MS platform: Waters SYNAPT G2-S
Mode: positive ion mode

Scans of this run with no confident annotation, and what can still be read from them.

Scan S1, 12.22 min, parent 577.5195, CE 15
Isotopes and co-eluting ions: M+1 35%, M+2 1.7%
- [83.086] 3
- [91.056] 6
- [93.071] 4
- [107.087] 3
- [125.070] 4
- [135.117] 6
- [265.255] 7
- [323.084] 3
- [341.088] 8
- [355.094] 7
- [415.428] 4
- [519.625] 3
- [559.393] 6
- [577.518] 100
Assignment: Best ion formula, uncertain: C37H69O4+. This scan alone may not settle the call.

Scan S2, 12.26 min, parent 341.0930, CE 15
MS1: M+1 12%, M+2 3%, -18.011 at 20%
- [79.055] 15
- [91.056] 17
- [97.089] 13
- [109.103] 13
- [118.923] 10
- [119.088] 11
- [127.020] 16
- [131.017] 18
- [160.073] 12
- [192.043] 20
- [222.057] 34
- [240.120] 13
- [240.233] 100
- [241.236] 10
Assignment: No formula scored well. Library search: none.

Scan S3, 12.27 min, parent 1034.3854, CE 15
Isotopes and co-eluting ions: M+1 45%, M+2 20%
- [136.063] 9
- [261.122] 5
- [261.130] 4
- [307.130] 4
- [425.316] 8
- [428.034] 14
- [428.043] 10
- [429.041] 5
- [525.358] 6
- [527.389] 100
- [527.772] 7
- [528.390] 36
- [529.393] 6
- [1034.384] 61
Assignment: The ion is C39H71N7O17P3S+. Much of the strong signal is not assigned to this ion.

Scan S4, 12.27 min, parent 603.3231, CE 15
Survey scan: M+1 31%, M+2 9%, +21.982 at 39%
- [114.038] 10 (C5H8NS+)
- [165.033] 4
- [166.086] 5 (C9H12NO2+)
- [192.043] 62
- [210.056] 5
- [222.054] 10
- [243.115] 6
- [264.064] 68
- [265.068] 4
- [323.083] 19
- [341.094] 100
- [342.096] 14
- [343.094] 4
- [603.323] 5 (precursor)
Assignment: Best ion formula, uncertain: C29H52N2O7PS+. This ion alone may not settle the call.

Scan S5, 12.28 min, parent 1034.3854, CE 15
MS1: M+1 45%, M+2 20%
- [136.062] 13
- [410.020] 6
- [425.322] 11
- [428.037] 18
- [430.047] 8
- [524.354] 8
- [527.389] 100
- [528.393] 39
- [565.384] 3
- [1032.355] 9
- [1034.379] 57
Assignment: The ion is C39H71N7O17P3S+. Much of the strong signal is not assigned to this ion.

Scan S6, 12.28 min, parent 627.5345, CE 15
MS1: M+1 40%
- [91.055] 5 (C7H7+)
- [105.070] 3 (C8H9+)
- [107.087] 4
- [117.072] 3
- [131.087] 4
- [133.102] 5 (C10H13+)
- [143.086] 3 (C11H11+)
- [159.120] 3
- [175.149] 3 (C13H19+)
- [203.183] 7
- [341.306] 59 (C21H41O3+)
- [342.309] 7
- [435.288] 3
- [627.535] 100 (precursor)
Assignment: Best ion formula, uncertain: C41H71O4+.

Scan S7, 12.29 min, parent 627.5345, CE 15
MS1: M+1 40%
- [67.054] 3 (C5H7+)
- [91.054] 4 (C7H7+)
- [105.070] 3 (C8H9+)
- [107.086] 3 (C8H11+)
- [129.071] 4
- [133.101] 3 (C10H13+)
- [199.149] 2 (C15H19+)
- [203.183] 4
- [269.227] 5 (C20H29+)
- [341.305] 46 (C21H41O3+)
- [342.310] 8
- [395.315] 4 (C24H43O4+)
- [433.286] 3
- [627.535] 100 (precursor)
Assignment: Best ion formula, uncertain: C41H71O4+.

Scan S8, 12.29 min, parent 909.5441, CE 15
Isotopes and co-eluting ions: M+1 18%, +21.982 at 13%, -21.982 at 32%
- [166.948] 6
- [207.043] 11
- [283.019] 96
- [284.024] 9
- [341.307] 14 (C21H41O3+)
- [488.052] 7
- [649.521] 15
- [650.516] 18
- [695.315] 8 (C33H53NaO12P+)
- [741.597] 9
- [779.339] 9
- [783.580] 6
- [896.276] 6
- [909.545] 100 (precursor)
Assignment: Likely formula C47H83O13P ([M+Na]+, ion C47H83NaO13P+).

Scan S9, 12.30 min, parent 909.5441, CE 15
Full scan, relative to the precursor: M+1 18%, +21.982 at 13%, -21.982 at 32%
- [149.132] 6 (C11H17+)
- [283.019] 100
- [283.692] 5
- [284.025] 9
- [603.533] 5
- [627.540] 9
- [628.536] 5
- [629.538] 9
- [649.522] 15
- [650.517] 11
- [650.541] 5
- [669.542] 11
- [825.132] 6
- [909.544] 94 (precursor)
Assignment: Likely formula C47H83O13P ([M+Na]+, ion C47H83NaO13P+).

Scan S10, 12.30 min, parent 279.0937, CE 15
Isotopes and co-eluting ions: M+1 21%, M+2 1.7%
- [72.083] 6
- [107.005] 6
- [109.103] 9
- [123.120] 6
- [128.066] 19
- [133.018] 12
- [149.024] 12
- [171.037] 10
- [178.076] 7
- [186.128] 9
- [187.093] 10
- [201.047] 100 (C12H10OP+ (C6H6 lost))
- [254.053] 12
- [279.094] 89 (precursor)
Assignment: Tentatively Triphenylphosphine oxide, O=P(c1ccccc1)(c1ccccc1)c1ccccc1 (C18H15OP, [M+H]+).
Possible structures for C18H15OP [M+H]+ (probability): Triphenylphosphine oxide, O=P(c1ccccc1)(c1ccccc1)c1ccccc1, p=0.62; something else, p=0.38

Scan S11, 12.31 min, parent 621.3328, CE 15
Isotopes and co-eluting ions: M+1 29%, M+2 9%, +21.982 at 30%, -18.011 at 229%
- [142.088] 7
- [184.096] 5 (C9H14NO3+)
- [261.126] 61
- [262.131] 6
- [359.106] 5
- [433.287] 27
- [515.331] 5
- [523.356] 100 (C29H51N2O4S+ (H3PO4 lost))
- [524.357] 34
- [525.362] 11
- [527.330] 5
- [545.333] 4
- [612.255] 4
- [621.335] 13 (precursor)
Assignment: Tentatively CCCCCC=CCC=CCCCCCCCC(=O)SCCNC(=O)CCNC(=O)C(O)C(C)(C)COP(=O)(O)O or a related isomer (C29H53N2O8PS, [M+H]+).
Possible structures for C29H53N2O8PS [M+H]+ (probability): CCCCCC=CCC=CCCCCCCCC(=O)SCCNC(=O)CCNC(=O)C(O)C(C)(C)COP(=O)(O)O, p=0.44; something else, p=0.56

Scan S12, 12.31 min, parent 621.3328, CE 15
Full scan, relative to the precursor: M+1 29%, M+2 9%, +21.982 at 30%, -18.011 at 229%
- [99.056] 4
- [243.116] 11
- [261.127] 52
- [262.129] 6
- [263.240] 4
- [359.106] 10
- [433.284] 24
- [515.327] 9
- [523.357] 100 (C29H51N2O4S+ (H3PO4 lost))
- [524.360] 37
- [525.356] 6
- [525.373] 4 (C29H53N2O4S+ (HO4P lost))
- [545.332] 5
- [621.334] 15 (precursor)
Assignment: Tentatively CCCCCC=CCC=CCCCCCCCC(=O)SCCNC(=O)CCNC(=O)C(O)C(C)(C)COP(=O)(O)O or a related isomer (C29H53N2O8PS, [M+H]+).
Possible structures for C29H53N2O8PS [M+H]+ (probability): CCCCCC=CCC=CCCCCCCCC(=O)SCCNC(=O)CCNC(=O)C(O)C(C)(C)COP(=O)(O)O, p=0.44; something else, p=0.56

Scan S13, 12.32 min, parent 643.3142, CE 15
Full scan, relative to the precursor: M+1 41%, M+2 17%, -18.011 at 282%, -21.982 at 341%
- [135.117] 6 (C10H15+)
- [252.066] 7
- [306.087] 10
- [340.106] 5
- [433.292] 7
- [489.279] 25
- [545.336] 75 (C29H50N2NaO4S+ (H3PO4 lost))
- [546.343] 15
- [547.341] 11
- [563.341] 9
- [563.355] 21 (C29H53N2NaO5P+ (SO3 lost))
- [564.346] 5
- [628.534] 5
- [643.316] 100 (precursor)
Assignment: Tentatively CCCCCC=CCC=CCCCCCCCC(=O)SCCNC(=O)CCNC(=O)C(O)C(C)(C)COP(=O)(O)O or a related isomer (C29H53N2O8PS, [M+Na]+). This ion alone may not settle the call.

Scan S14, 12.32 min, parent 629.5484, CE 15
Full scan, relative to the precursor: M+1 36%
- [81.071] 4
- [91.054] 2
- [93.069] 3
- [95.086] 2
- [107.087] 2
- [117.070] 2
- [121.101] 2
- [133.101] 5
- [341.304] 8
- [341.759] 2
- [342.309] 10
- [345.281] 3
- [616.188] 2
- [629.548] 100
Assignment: Candidate ion formulas, none certain: C41H73O4+ 0.59. The first would be C41H72O4 as [M+H]+. Under C41H73O4+: fragments: 345.281 C23H37O2+, 341.304 C21H41O3+, 133.101 C10H13+, 121.101 C9H13+, 117.070 C9H9+, 107.087 C8H11+, 95.086 C7H11+, 93.069 C7H9+, 91.054 C7H7+, 81.071 C6H9+. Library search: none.

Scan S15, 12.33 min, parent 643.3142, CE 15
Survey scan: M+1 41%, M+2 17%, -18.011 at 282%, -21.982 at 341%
- [261.127] 3
- [433.285] 12
- [434.292] 7
- [444.275] 3
- [483.711] 3
- [489.276] 11
- [490.280] 4
- [515.324] 8
- [524.362] 4
- [545.337] 35 (C29H50N2NaO4S+ (H3PO4 lost))
- [546.344] 16
- [547.350] 3
- [563.349] 11 (C29H52N2NaO5S+ (HPO3 lost))
- [643.313] 100 (precursor)
Assignment: Tentatively CCCCCC=CCC=CCCCCCCCC(=O)SCCNC(=O)CCNC(=O)C(O)C(C)(C)COP(=O)(O)O or a related isomer (C29H53N2O8PS, [M+Na]+). Class: Carboxylic acids and derivatives. This ion alone may not settle the call.

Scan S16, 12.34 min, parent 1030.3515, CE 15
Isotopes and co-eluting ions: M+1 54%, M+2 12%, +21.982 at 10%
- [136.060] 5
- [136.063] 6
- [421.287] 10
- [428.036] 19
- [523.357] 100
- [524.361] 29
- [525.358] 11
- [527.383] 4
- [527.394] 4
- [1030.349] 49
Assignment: The ion is C39H67N7O17P3S+. Much of the strong signal is not assigned to this ion.

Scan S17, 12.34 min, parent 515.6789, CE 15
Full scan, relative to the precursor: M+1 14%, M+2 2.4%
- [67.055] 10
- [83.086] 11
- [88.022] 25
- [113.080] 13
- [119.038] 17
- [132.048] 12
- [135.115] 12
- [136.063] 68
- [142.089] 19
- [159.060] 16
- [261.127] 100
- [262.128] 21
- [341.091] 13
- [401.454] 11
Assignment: No formula scored well. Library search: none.

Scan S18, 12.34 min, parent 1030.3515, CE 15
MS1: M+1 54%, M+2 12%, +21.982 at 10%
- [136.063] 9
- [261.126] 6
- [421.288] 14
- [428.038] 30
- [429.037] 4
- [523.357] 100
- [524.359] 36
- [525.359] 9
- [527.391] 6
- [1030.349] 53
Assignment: The ion is C39H67N7O17P3S+. Much of the strong signal is not assigned to this ion.

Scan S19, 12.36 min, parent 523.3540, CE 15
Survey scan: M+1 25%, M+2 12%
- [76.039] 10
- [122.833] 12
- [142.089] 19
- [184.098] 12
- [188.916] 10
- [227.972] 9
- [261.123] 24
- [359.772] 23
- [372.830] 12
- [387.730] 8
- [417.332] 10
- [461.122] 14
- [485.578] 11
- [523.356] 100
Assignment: No formula scored well. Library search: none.

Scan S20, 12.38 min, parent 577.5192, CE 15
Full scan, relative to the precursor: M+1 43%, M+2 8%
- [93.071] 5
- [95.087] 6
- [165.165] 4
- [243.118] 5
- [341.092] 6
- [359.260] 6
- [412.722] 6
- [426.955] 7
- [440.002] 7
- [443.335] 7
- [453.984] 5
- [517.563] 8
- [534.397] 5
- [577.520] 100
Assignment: Best ion formula, uncertain: C37H69O4+. This scan alone may not settle the call.

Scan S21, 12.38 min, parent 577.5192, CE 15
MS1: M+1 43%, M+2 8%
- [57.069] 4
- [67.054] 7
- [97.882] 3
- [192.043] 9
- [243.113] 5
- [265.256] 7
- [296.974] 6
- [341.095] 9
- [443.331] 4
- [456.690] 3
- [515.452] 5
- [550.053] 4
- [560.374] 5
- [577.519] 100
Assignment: Best ion formula, uncertain: C37H69O4+. This scan alone may not settle the call.

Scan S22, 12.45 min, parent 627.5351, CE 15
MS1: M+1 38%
- [67.055] 2 (C5H7+)
- [81.070] 5 (C6H9+)
- [91.055] 7 (C7H7+)
- [93.071] 2 (C7H9+)
- [95.087] 4 (C7H11+)
- [105.070] 4 (C8H9+)
- [109.101] 5 (C8H13+)
- [119.086] 5 (C9H11+)
- [131.088] 2
- [133.103] 3
- [175.148] 2 (C13H19+)
- [341.306] 45 (C21H41O3+)
- [342.310] 8
- [627.536] 100 (precursor)
Assignment: Best ion formula, uncertain: C41H71O4+.

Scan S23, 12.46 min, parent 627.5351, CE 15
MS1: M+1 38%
- [67.054] 3 (C5H7+)
- [79.055] 4 (C6H7+)
- [81.070] 2 (C6H9+)
- [91.054] 5 (C7H7+)
- [95.086] 5 (C7H11+)
- [105.070] 4 (C8H9+)
- [117.070] 2 (C9H9+)
- [119.086] 4 (C9H11+)
- [133.102] 3 (C10H13+)
- [269.228] 2 (C20H29+)
- [341.305] 38 (C21H41O3+)
- [342.307] 13
- [395.316] 4 (C24H43O4+)
- [627.534] 100 (precursor)
Assignment: Best ion formula, uncertain: C41H71O4+.

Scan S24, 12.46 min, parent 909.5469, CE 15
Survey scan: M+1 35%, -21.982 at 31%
- [265.008] 9
- [283.020] 100
- [284.022] 9
- [294.063] 6
- [341.304] 9 (C21H41O3+)
- [470.239] 6
- [543.460] 6
- [627.542] 9
- [628.534] 19
- [629.545] 8
- [649.514] 24
- [650.515] 13
- [711.995] 6
- [909.543] 95 (precursor)
Assignment: Likely formula C47H83O13P ([M+Na]+, ion C47H83NaO13P+).

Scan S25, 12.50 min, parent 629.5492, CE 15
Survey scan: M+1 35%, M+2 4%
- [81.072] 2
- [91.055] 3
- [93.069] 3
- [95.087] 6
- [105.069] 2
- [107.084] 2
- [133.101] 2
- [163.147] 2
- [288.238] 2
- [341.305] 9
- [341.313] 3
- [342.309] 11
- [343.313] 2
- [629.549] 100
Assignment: No formula scored well. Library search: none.

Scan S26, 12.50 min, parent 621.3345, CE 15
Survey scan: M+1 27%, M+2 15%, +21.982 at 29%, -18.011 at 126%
- [124.075] 4 (C7H10NO+)
- [132.048] 5 (C5H10NOS+)
- [142.085] 5 (C7H12NO2+)
- [184.097] 5 (C9H14NO3+)
- [243.118] 4
- [261.127] 71
- [262.131] 10
- [433.286] 8
- [523.357] 100 (C29H51N2O4S+ (H3PO4 lost))
- [524.359] 36
- [525.348] 5
- [525.363] 8
- [545.340] 5
- [621.331] 14 (precursor)
Assignment: Tentatively CCCCCC=CCC=CCCCCCCCC(=O)SCCNC(=O)CCNC(=O)C(O)C(C)(C)COP(=O)(O)O or a related isomer (C29H53N2O8PS, [M+H]+). Class: Carboxylic acids and derivatives.
Possible structures for C29H53N2O8PS [M+H]+ (probability): CCCCCC=CCC=CCCCCCCCC(=O)SCCNC(=O)CCNC(=O)C(O)C(C)(C)COP(=O)(O)O, p=0.44; something else, p=0.56

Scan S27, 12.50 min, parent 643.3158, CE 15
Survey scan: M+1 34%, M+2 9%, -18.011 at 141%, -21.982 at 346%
- [161.095] 4 (C11H13O+)
- [205.009] 8
- [227.180] 6
- [341.305] 9
- [433.294] 4
- [434.278] 4
- [475.204] 4
- [489.277] 14
- [545.338] 37 (C29H50N2NaO4S+ (H3PO4 lost))
- [546.349] 6
- [547.338] 6
- [563.351] 25 (C29H52N2NaO5S+ (HPO3 lost))
- [628.538] 5
- [643.319] 100 (precursor)
Assignment: Tentatively CCCCCC=CCC=CCCCCCCCC(=O)SCCNC(=O)CCNC(=O)C(O)C(C)(C)COP(=O)(O)O or a related isomer (C29H53N2O8PS, [M+Na]+). This ion alone may not settle the call.

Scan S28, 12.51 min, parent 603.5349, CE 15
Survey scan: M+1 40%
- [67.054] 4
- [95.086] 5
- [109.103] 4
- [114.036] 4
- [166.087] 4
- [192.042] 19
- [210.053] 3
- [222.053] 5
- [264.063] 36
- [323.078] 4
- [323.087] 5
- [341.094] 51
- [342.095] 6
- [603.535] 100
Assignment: No formula scored well. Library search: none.

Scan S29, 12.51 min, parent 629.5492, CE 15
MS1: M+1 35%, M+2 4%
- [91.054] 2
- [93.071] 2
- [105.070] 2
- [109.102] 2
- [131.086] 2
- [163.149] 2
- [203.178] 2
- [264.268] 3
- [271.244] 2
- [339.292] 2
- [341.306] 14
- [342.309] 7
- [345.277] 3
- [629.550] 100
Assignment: Candidate ion formulas, none certain: C36H73N2O6+ 0.08. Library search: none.
